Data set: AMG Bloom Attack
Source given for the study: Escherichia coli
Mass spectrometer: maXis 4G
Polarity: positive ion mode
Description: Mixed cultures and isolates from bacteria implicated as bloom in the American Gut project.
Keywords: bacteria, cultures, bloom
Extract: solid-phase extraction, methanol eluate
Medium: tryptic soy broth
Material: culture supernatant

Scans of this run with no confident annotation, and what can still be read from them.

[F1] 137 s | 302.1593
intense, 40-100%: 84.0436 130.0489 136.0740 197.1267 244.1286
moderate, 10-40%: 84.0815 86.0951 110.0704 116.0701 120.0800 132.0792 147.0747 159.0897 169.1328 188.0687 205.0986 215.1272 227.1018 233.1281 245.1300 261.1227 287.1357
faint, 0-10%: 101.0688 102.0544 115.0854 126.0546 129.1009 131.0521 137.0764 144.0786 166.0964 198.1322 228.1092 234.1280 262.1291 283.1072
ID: Low-mass fragments fit 116.0701 C5H10NO2+, 115.0854 C5H11N2O+, 86.0951 C5H12N+, 84.0815 C5H10N+. Commonly read as 86.0951 (leucine or isoleucine immonium), though other structures fit. No formula scored well. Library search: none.

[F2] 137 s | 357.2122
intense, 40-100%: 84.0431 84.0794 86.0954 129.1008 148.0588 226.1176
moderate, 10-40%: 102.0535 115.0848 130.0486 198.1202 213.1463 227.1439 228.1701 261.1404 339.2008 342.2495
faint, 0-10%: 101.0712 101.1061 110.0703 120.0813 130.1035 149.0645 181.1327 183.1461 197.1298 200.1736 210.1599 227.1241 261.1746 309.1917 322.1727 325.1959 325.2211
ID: Likely formula C16H28N4O5 ([M+H]+, ion C16H29N4O5+).
Peak assignments: m/z 339.2008 C16H27N4O4+ (H2O lost); m/z 322.1727 C16H24N3O4+ (H2O + NH3 lost); m/z 309.1917 C15H25N4O3+ (CH4O2 lost); m/z 228.1701 C11H22N3O2+; m/z 226.1176 C10H16N3O3+; m/z 210.1599 C11H20N3O+; m/z 200.1736 C10H22N3O+; m/z 197.1298 C10H17N2O2+; m/z 181.1327 C10H17N2O+; m/z 130.0486 C5H8NO3+; m/z 129.1008 C6H13N2O+; m/z 120.0813 C8H10N+; m/z 115.0848 C5H11N2O+; m/z 110.0703 C5H8N3+; m/z 101.1061 C5H13N2+; m/z 101.0712 C4H9N2O+; m/z 86.0954 C5H12N+; m/z 84.0794 C5H10N+; m/z 84.0431 C4H6NO+

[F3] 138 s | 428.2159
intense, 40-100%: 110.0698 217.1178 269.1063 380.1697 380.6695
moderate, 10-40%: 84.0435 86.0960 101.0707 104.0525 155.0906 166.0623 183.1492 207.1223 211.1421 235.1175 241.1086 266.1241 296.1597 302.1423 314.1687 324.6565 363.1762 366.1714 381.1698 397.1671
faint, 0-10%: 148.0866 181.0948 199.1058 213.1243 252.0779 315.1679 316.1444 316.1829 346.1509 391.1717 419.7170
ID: Low-mass fragments fit 101.0707 C4H9N2O+, 86.0960 C5H12N+. Commonly read as 86.0960 (leucine or isoleucine immonium), though other structures fit. No formula scored well. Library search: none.

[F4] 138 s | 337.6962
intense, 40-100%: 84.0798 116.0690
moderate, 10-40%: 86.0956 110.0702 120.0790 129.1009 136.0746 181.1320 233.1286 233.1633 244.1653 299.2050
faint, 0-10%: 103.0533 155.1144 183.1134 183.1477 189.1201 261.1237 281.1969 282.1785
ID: Low-mass fragments fit 116.0690 C5H10NO2+, 86.0956 C5H12N+, 84.0798 C5H10N+. Commonly read as 84.0798 (lysine or pipecolate immonium), though other structures fit. No formula scored well. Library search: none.

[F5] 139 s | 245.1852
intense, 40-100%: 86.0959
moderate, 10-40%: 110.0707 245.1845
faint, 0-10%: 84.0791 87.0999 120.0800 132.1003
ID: [M+H]+ of C12H24N2O3; probably H-Ile-Leu-OH, CCC(C)C(N)C(=O)NC(CC(C)C)C(=O)O or a near isomer.
Peak assignments: m/z 245.1845 precursor; m/z 132.1003 C6H14NO2+; m/z 120.0800 C8H10N+; m/z 86.0959 C5H12N+; m/z 84.0791 C5H10N+
Ranked candidates for C12H24N2O3 [M+H]+: Leucylleucine, CC(C)CC(N)C(=O)NC(CC(C)C)C(=O)O (30%); H-Leu-Ile-OH, CCC(C)C(NC(=O)C(N)CC(C)C)C(=O)O (8%); H-Ile-Leu-OH, CCC(C)C(N)C(=O)NC(CC(C)C)C(=O)O (6%); Isoleucylisoleucine, CCC(C)C(N)C(=O)NC(C(=O)O)C(C)CC (4%); none of these (52%)

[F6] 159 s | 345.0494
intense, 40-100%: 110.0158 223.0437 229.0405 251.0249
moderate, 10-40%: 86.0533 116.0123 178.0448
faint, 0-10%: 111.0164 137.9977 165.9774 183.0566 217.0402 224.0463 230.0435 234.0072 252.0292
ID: Ranked ion formulas (unconfirmed): C11H13N4O7S+ (score 0.18, explains 92%). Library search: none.

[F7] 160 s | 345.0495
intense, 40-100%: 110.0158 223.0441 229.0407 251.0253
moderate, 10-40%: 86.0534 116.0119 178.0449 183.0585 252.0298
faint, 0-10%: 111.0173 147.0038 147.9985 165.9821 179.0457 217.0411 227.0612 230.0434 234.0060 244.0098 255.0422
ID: Ranked ion formulas (unconfirmed): C11H13N4O7S+ (score 0.21, explains 94%). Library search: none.

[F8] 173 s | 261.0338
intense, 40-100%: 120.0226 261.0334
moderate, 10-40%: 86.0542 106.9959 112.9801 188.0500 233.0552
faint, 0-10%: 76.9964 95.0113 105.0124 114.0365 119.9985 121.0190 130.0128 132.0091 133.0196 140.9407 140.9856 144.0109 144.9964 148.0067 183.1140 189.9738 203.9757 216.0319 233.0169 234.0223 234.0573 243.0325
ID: Ranked ion formulas (unconfirmed): C12H9N2O3S+ (score 0.32, explains 62%). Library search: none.

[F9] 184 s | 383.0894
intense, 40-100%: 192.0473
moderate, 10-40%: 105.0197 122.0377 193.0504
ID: The ion at 192.0473 would be the monomer if this is a proton-bound dimer. Ranked ion formulas (unconfirmed): C16H19N2O7S+ (score 0.19, explains 92%). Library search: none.

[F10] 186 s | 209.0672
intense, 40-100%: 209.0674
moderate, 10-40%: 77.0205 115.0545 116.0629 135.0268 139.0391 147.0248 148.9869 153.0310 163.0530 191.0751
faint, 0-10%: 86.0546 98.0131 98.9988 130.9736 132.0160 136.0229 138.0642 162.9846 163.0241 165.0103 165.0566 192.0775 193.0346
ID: Best ion formula, uncertain: C8H9N4O3+. This spectrum alone may not be enough to confirm it. Some main peaks are unassigned, so the spectrum may be mixed.

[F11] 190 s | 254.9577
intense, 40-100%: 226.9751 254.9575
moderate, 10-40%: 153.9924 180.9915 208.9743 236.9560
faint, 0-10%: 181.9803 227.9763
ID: Reads as inorganic or metal-containing ion.

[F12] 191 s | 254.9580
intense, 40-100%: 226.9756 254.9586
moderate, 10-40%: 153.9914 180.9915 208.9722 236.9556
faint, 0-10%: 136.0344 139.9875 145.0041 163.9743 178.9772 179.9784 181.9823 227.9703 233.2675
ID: Reads as inorganic or metal-containing ion.

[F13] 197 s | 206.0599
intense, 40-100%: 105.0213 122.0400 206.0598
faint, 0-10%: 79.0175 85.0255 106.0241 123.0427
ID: Ranked ion formulas (unconfirmed): C6H12N3O3S+ (score 0.44, explains 95%). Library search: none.

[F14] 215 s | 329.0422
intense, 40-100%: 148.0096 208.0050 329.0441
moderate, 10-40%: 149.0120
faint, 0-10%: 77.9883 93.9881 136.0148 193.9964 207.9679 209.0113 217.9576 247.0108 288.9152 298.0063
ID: Ranked ion formulas (unconfirmed): C12H13N2O7S+ (score 0.16, explains 77%). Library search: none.

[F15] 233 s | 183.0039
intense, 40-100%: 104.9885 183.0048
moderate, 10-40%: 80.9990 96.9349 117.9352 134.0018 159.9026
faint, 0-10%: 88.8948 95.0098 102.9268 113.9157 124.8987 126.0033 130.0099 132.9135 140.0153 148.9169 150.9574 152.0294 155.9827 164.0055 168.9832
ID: Reads as inorganic or metal-containing ion. A better scan would help confirm this.

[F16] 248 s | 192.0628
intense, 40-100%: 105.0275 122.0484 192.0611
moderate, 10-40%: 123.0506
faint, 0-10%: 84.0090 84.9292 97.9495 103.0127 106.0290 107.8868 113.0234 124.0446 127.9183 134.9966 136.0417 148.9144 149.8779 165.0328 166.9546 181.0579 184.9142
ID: Low-mass fragments fit 113.0234 C5H5O3+, 84.0090 C3H2NO2+. No formula scored well. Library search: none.
